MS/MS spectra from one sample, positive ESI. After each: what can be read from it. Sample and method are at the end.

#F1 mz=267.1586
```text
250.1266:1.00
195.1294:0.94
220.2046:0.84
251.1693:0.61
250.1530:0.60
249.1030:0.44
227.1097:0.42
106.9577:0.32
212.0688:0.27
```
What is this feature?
Ion formula probably C13H24NaO4+. This scan alone may not settle the call. Retention 9.0 min.

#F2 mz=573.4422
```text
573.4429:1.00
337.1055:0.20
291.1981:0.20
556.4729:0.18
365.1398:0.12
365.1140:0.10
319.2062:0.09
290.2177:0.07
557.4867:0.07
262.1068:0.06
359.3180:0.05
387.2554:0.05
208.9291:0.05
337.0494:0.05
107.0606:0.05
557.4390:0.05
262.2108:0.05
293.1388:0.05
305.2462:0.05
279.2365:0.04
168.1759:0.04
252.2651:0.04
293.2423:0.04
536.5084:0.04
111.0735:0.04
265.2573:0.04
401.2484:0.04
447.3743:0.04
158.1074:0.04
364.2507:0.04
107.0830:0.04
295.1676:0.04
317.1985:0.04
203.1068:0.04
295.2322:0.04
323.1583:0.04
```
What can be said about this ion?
Low-mass fragments fit 168.1759 C11H22N+. Retention 9.1 min.

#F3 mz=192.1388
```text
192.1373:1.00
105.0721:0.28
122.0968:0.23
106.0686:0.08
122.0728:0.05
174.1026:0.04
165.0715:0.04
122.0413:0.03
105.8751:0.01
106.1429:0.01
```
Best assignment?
Ion formula probably C12H18NO+. This scan alone may not settle the call. Retention 9.2 min.

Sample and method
Source given for the study: environmental samples
Instrument: maXis
Sample: material: soil swab near human cadaver; treatment: cadaver decomposition; setting: semi-arid steppe facility; method: reverse phase C18, positive ESI, maXis II
Title: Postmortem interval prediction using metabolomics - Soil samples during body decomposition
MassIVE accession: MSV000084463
